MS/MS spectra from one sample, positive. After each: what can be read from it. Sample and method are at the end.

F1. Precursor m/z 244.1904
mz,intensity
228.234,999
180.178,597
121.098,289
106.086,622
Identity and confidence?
Best ion formula, uncertain: C13H26NO3+. Some main peaks are unassigned, so the spectrum may be mixed. Retention 4.6 min.

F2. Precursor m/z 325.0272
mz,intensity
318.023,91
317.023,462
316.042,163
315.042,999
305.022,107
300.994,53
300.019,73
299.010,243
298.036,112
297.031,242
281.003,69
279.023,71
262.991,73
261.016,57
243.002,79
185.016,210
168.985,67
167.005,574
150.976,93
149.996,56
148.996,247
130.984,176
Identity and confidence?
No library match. No confident formula. Mass differences fit CO to 297.031, C6H8O6 to 148.996. Retention 5.0 min.

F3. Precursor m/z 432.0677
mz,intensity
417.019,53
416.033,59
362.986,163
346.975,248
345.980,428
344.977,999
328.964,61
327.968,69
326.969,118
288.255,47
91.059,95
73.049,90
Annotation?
Reads as inorganic or metal-containing ion. (p = 0.65). Retention 5.9 min.

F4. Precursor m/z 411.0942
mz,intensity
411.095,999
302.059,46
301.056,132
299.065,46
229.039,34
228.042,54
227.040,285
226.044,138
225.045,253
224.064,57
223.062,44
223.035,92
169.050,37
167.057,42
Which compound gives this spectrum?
Best ion formula, uncertain: C20H15F3N2NaO3+. Another ion of the same compound would help confirm this. (p = 0.63). Retention 7.0 min.
Peaks:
167.057 C9H8N2Na+
169.050 C9H8NNaO+•
411.095 C20H15F3N2NaO3+ (precursor)

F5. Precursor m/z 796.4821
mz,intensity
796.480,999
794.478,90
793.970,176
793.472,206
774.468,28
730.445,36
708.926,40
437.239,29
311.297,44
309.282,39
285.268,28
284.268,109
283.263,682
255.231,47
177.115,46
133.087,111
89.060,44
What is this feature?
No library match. No confident formula. By mass alone: 133.087 C6H13O3+, 89.060 C4H9O2+. Commonly read as 133.087 (polyethylene glycol unit), though other structures fit. Retention 7.5 min.

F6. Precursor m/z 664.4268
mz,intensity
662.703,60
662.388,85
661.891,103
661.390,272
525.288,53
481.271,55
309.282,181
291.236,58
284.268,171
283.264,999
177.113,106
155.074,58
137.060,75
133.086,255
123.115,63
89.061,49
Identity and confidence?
Best ion formula, uncertain: C30H66NO12S+. The call may need more than this one scan. (p = 0.60). Retention 7.6 min.
Structure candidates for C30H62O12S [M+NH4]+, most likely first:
CCCCCCCCCCCCCCOCCOCCOCCOCCOCCOCCOCCOCCOS(=O)(=O)O 36%
something else 64%
Peaks:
89.061 C4H9O2+
133.086 C6H13O3+
137.060 C8H9O2+
283.264 C18H35O2+
291.236 C16H35O2S+

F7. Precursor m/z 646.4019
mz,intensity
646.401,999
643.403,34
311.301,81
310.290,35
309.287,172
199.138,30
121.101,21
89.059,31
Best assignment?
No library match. No confident formula. By mass alone: 121.101 C9H13+, 89.059 C4H9O2+. Commonly read as 89.059 (polyethylene glycol unit), though other structures fit. Retention 8.2 min.

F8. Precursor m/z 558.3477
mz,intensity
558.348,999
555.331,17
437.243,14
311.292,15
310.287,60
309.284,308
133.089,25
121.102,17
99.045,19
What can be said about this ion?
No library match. No confident formula. By mass alone: 121.102 C9H13+, 99.045 C5H7O2+. Retention 8.2 min.

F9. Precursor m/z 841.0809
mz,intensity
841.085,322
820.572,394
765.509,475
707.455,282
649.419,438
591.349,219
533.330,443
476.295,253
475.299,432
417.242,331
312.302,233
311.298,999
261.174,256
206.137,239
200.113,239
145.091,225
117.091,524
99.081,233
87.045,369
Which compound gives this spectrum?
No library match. No confident formula. By mass alone: 117.091 C6H13O2+, 99.081 C6H11O+, 87.045 C4H7O2+. Retention 10.3 min.

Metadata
Organism: Leptospira
Acquired on: maXis
Method: C18 LC-MS/MS positive mode, maXis
Strain: Paris
Medium: medium with vitamin B12
Data set: Leptospira-media-test
Tags: Leptospira media
